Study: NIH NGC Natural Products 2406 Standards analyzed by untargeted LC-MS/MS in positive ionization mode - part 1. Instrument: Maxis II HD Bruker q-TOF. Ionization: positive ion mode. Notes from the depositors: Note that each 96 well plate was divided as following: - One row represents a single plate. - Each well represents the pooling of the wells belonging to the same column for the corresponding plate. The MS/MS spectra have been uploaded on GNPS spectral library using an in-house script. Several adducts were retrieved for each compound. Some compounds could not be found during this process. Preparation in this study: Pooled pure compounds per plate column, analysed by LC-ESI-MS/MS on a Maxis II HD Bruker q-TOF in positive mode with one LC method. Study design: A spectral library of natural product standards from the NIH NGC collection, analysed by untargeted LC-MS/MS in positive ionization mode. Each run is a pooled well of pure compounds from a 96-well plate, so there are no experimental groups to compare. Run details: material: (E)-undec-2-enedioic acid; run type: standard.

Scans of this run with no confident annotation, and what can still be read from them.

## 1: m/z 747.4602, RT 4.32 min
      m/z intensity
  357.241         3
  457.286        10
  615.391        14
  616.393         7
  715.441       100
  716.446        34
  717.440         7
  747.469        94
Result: Tentatively Nigericin, COC1CC(CC2CCC(C)C(C(C)C(=O)O)O2)OC2(OC(C)(C3CCC(C)(C4OC(C5OC(O)(CO)C(C)CC5C)CC4C)O3)CC2C)C1C or a related isomer (C40H68O11, [M+Na]+). This ion alone may not settle the call. Estimated probability 0.68.
Peak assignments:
  747.469 precursor
  715.441 C39H64NaO10+ (loss of CH4O)
  615.391 C34H56NaO8+ (loss of C6H12O3)

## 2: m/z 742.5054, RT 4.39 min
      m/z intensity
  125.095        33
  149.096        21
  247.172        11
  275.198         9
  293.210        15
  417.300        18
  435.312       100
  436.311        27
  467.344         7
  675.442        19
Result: Likely Nigericin, COC1CC(CC2CCC(C)C(C(C)C(=O)O)O2)OC2(OC(C)(C3CCC(C)(C4OC(C5OC(O)(CO)C(C)CC5C)CC4C)O3)CC2C)C1C or a close isomer (C40H68O11, [M+NH4]+). Estimated probability 0.87.
Structure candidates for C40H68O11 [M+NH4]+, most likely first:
  0.13 Nigericin, COC1CC(CC2CCC(C)C(C(C)C(=O)O)O2)OC2(OC(C)(C3CCC(C)(C4OC(C5OC(O)(CO)C(C)CC5C)CC4C)O3)CC2C)C1C
  0.04 Abierixin, COC1CC(CC(O)CCC(C)C=C(C)C(=O)O)OC2(OC(C)(C3CCC(C)(C4OC(C5OC(O)(CO)C(C)CC5C)CC4C)O3)CC2C)C1C
  0.83 other
Peak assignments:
  675.442 C39H63O9+ (loss of CH9NO2)
  435.312 C26H43O5+
  417.300 C26H41O4+
  293.210 C18H29O3+
  275.198 C18H27O2+
  247.172 C16H23O2+
  149.096 C10H13O+
  125.095 C8H13O+

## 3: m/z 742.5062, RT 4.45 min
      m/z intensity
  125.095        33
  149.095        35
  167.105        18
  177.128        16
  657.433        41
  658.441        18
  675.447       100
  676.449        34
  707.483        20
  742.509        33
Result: Best ion formula, uncertain: C40H72NO11+. A better scan would help confirm this. Estimated probability 0.88.
Peak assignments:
  742.509 precursor
  675.447 C39H63O9+ (loss of CH9NO2)
  657.433 C39H61O8+ (loss of CH11NO3)
  177.128 C12H17O+
  167.105 C10H15O2+
  149.095 C10H13O+
  125.095 C8H13O+

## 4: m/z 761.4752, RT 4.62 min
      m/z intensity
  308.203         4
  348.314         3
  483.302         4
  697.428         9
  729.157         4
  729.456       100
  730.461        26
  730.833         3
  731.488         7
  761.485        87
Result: Best ion formula, uncertain: C41H70NaO11+. Estimated probability 0.88.
Peak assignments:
  761.485 precursor
  729.456 C40H66NaO10+ (loss of CH4O)

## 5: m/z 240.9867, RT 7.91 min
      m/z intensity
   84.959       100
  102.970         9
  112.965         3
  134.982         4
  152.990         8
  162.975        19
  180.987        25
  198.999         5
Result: Likely inorganic or metal-containing ion. Estimated probability 0.80.

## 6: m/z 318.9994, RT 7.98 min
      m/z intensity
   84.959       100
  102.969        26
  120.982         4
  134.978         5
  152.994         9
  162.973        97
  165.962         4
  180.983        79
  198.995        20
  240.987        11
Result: Likely inorganic or metal-containing ion. Estimated probability 0.80.
